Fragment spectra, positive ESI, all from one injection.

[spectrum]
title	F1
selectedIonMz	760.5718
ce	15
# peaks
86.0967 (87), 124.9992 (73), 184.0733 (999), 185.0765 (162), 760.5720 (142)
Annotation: A weak lead: PC 34:2, C42H80NO8P, [M+H]+. What was isolated is the M+2 isotope of that ion. It comes off at 609 s.

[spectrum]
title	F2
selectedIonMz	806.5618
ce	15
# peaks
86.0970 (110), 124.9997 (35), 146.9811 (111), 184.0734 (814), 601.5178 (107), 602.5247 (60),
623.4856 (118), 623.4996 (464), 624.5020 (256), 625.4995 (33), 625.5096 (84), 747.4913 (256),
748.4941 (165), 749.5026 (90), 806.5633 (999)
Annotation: Neutral losses: C3H9N to 747.4913. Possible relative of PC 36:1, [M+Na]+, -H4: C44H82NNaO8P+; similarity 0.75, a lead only. It comes off at 610 s.

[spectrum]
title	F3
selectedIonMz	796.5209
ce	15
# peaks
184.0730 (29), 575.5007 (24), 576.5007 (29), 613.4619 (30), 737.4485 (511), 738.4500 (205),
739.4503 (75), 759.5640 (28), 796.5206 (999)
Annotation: Likely the lipid PC 34:2 (C42H80NO8P, [M+K]+). Another ion of the same compound would help confirm this. It comes off at 612 s.
Peak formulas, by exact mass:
796.5206 C42H80KNO8P+ precursor
737.4485 C39H71KO8P+ (loss of C3H9N)
575.5007 C37H67O4+

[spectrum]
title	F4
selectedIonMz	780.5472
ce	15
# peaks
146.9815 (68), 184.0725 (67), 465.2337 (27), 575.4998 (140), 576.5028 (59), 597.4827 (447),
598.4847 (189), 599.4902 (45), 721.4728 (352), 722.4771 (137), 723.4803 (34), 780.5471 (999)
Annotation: A weak lead: PC 34:2, C42H80NO8P, [M+Na]+. It comes off at 624 s.
Peak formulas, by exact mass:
780.5471 C42H80NNaO8P+ precursor
575.4998 C35H68NaO4+
146.9815 C2H5NaO4P+

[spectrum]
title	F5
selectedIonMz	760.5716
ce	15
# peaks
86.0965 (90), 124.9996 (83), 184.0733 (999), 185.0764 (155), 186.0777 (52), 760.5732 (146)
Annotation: A weak lead: PC 34:2, C42H80NO8P, [M+H]+. What was isolated is the M+2 isotope of that ion. It comes off at 625 s.

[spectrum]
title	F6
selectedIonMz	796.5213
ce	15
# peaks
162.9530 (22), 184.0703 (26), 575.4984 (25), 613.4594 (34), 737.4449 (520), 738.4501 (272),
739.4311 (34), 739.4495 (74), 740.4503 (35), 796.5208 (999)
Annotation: Ion formula C42H80KNO8P+; adduct and structure open. Another ion of the same compound would help confirm this. It comes off at 629 s.

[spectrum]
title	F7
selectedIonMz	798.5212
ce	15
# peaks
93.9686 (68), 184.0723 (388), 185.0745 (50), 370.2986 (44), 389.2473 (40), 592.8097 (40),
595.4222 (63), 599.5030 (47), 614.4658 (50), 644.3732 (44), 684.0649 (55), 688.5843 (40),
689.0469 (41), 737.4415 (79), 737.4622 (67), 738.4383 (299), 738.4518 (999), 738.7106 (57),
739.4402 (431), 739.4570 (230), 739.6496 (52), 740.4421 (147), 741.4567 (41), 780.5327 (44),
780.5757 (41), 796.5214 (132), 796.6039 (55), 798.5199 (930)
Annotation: Ion formula probably C43H77NO10P+. This scan alone may not settle the call. It comes off at 630 s.

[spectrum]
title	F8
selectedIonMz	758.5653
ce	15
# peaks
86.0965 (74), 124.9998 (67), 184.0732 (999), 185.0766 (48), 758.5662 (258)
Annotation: A weak lead: PC 34:2, C42H80NO8P, [M+H]+. It comes off at 632 s.
Peak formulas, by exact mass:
758.5662 C42H81NO8P+ precursor
184.0732 C5H15NO4P+
124.9998 C2H6O4P+
86.0965 C5H12N+

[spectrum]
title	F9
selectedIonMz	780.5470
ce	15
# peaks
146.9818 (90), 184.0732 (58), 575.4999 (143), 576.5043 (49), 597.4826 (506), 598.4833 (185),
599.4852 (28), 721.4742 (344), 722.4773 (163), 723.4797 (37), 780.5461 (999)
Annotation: A weak lead: PC 34:2, C42H80NO8P, [M+Na]+. It comes off at 632 s.
Peak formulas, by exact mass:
780.5461 C42H80NNaO8P+ precursor
721.4742 C39H71NaO8P+ (loss of C3H9N)
146.9818 C2H5NaO4P+

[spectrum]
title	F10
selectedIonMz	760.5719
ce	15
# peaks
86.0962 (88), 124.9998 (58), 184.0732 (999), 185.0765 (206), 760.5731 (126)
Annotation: Likely the lipid PC 34:2 (C42H80NO8P, [M+H]+). What was isolated is the M+2 isotope of that ion. It comes off at 633 s.

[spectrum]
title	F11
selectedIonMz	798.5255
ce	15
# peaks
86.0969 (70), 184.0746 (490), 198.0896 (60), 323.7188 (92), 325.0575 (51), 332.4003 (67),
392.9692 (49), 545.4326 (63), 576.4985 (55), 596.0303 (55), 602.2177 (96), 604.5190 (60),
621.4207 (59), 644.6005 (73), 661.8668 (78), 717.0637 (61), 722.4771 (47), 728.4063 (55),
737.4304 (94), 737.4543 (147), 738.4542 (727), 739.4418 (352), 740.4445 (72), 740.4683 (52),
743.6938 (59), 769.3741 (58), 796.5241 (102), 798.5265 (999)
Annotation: Ion formula probably C43H77NO10P+. This scan alone may not settle the call. It comes off at 637 s.

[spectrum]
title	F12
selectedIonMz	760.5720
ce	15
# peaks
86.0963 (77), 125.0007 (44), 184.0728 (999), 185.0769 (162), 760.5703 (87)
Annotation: Lipid PC 34:2 (C42H80NO8P, [M+H]+); chains and positions are not fixed. What was isolated is the M+2 isotope of that ion. It comes off at 641 s.

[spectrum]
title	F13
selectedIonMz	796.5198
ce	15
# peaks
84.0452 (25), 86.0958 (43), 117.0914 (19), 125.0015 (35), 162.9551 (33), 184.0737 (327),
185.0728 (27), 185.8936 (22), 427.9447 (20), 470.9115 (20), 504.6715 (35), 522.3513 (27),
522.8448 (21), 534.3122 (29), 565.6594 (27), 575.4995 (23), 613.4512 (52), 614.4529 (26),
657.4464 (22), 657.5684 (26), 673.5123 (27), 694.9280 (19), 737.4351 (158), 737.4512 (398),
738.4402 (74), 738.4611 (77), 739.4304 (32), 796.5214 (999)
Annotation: Likely the lipid PC 34:2 (C42H80NO8P, [M+K]+). Another ion of the same compound would help confirm this. It comes off at 646 s.
Peak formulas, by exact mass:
796.5214 C42H80KNO8P+ precursor
738.4611 C39H72KO8P+•
737.4512 C39H71KO8P+ (loss of C3H9N)
673.5123 C40H75KO3P+
534.3122 C28H50KNO4P+
162.9551 C2H5KO4P+
117.0914 C6H13O2+
86.0958 C5H12N+
84.0452 C4H6NO+

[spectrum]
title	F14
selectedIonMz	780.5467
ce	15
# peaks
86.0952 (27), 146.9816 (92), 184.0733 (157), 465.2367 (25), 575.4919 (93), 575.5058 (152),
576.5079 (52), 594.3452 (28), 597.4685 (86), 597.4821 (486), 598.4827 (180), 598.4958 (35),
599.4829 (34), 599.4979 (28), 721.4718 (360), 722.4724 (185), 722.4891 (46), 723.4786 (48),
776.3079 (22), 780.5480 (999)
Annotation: A weak lead: PC 34:2, C42H80NO8P, [M+Na]+. It comes off at 650 s.
Peak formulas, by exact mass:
780.5480 C42H80NNaO8P+ precursor
722.4724 C38H70NNaO8P+ (loss of C4H10)
465.2367 C23H39NaO6P+
146.9816 C2H5NaO4P+

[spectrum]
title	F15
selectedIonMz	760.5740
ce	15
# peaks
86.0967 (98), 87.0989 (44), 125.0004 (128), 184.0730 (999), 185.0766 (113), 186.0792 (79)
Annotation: Likely the lipid PC 34:2 (C42H80NO8P, [M+H]+). What was isolated is the M+2 isotope of that ion. It comes off at 651 s.

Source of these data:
Mass spectrometer: Waters SYNAPT G2-S
